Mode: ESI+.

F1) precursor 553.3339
strong (>30%): 244.129 [C10H18N3O4+]
medium (5-30%): 147.076 [C5H11N2O3+] 183.149 [C10H19N2O+] 211.144 [C11H19N2O2+] 245.131 553.334 [C26H45N6O7+ precursor]
weak (<5%): 169.134 [C9H17N2O+] 212.147 227.101 [C10H15N2O4+] 310.214
Interpretation: Tentatively CC(C)CC(N)C(=O)N1CCCC1C(=O)NC(C(=O)N1CCCC1C(=O)NC(CCC(N)=O)C(=O)O)C(C)C or a related isomer (C26H44N6O7, [M+H]+). (p = 0.54). tR 3.4 min.
Candidates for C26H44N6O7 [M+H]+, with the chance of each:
CC(C)CC(N)C(=O)N1CCCC1C(=O)NC(C(=O)N1CCCC1C(=O)NC(CCC(N)=O)C(=O)O)C(C)C (0.54)
CCC(C)C(N)C(=O)N1CCCC1C(=O)NC(C(=O)N1CCCC1C(=O)NC(CCC(N)=O)C(=O)O)C(C)C (in silico) (0.07)
not listed (0.39)

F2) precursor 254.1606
strong (>30%): 195.112 [C10H15N2O2+ (CH5N3 lost)]
medium (5-30%): 98.060 [C5H8NO+] 125.070 [C6H9N2O+] 167.117 [C9H15N2O+ (C2H5N3O lost)] 196.115 254.161 [C11H20N5O2+ precursor]
Interpretation: Tentatively Verpacamide A, NC(N)=NCCCC1NC(=O)C2CCCN2C1=O or a related isomer (C11H19N5O2, [M+H]+). Class: Carboxylic acids and derivatives. (p = 0.68). tR 0.4 min.
Candidates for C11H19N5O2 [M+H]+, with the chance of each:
Verpacamide A, NC(N)=NCCCC1NC(=O)C2CCCN2C1=O (0.68)
not listed (0.32)

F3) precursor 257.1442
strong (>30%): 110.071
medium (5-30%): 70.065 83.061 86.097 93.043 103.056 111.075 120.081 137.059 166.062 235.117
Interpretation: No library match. Formula: undetermined. Small ions: 120.081 C8H10N+, 86.097 C5H12N+, 83.061 C4H7N2+, 70.065 C4H8N+. tR 3.3 min.

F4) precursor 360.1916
strong (>30%): 116.070 [C5H10NO2+] 120.080 [C8H10N+] 217.133 [C13H17N2O+] 263.139 [C14H19N2O3+ (C5H7NO lost)]
medium (5-30%): 70.065 [C4H8N+] 213.109 213.127 [C15H17O+] 218.137 245.129 [C14H17N2O2+] 270.046 288.056 303.082
weak (<5%): 121.083 137.061
Interpretation: Tentatively Pro-Phe-Pro, O=C(NC(Cc1ccccc1)C(=O)N1CCCC1C(=O)O)C1CCCN1 or a related isomer (C19H25N3O4, [M+H]+). Class: Polypeptides. (p = 0.56). tR 3.2 min.
Candidates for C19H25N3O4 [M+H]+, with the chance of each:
Pro-Phe-Pro, O=C(NC(Cc1ccccc1)C(=O)N1CCCC1C(=O)O)C1CCCN1 (0.56)
Phe-Pro-Pro, NC(Cc1ccccc1)C(=O)N1CCCC1C(=O)N1CCCC1C(=O)O (0.08)
not listed (0.36)

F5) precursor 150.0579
strong (>30%): 61.013
medium (5-30%): 74.024 [C2H4NO2+ (C3H8S lost)] 87.027 [C4H7S+ (CH5NO2 lost)] 102.055 [C4H8NO2+ (CH4S lost)] 104.053 [C4H10NS+ (CH2O2 lost)] 105.045 133.032 [C5H9O2S+ (NH3 lost)] 135.090
weak (<5%): 85.011 [C4H5S+ (CH7NO2 lost)] 106.039 134.035
Interpretation: C5H11NO2S, seen as [M+H]+; assigned to Methionine, CSCCC(N)C(=O)O. Class: Carboxylic acids and derivatives. (p = 0.94). tR 0.3 min.
Candidates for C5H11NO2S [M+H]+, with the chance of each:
Methionine, CSCCC(N)C(=O)O (0.94)
not listed (0.06)

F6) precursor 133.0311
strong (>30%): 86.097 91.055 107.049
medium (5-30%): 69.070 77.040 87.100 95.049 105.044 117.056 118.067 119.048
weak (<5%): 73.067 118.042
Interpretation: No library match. Formula: undetermined. Small ions: 69.070 C5H9+. tR 0.3 min.

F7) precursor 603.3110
strong (>30%): 244.128 [C10H18N3O4+] 603.315 [C29H43N6O8+ precursor]
medium (5-30%): 147.073 169.135 183.113 [C9H15N2O2+] 197.122 201.126 [C14H17O+] 208.105 209.090 [C8H11N5O2+•] 245.134 338.132 407.190 [C19H27N4O6+] 585.268 586.271
Interpretation: Tentatively CC(C)C(N)C(=O)N1CCCC1C(=O)NC(Cc1ccc(O)cc1)C(=O)N1CCCC1C(=O)NC(CCC(N)=O)C(=O)O or a related isomer (C29H42N6O8, [M+H]+). This scan alone may not settle the call. (p = 0.62). tR 3.1 min.
Candidates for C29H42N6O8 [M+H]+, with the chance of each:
CC(C)C(N)C(=O)N1CCCC1C(=O)NC(Cc1ccc(O)cc1)C(=O)N1CCCC1C(=O)NC(CCC(N)=O)C(=O)O (0.62)
not listed (0.38)

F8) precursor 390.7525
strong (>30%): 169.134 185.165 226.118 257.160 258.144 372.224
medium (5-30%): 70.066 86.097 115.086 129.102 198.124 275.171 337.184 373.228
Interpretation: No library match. Formula: undetermined. Small ions: 169.134 C9H17N2O+, 115.086 C5H11N2O+, 86.097 C5H12N+, 70.066 C4H8N+. tR 3.2 min.

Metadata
Source given for the study: food metagenome
Mass spectrometer: maXis
Sample metadata: extract: ethanol; material: food and beverage; method: C18 RP-UHPLC, Bruker maXis Impact Q-TOF, positive mode LC-MS/MS
Project: Global Foodomics dataset 3500
Repository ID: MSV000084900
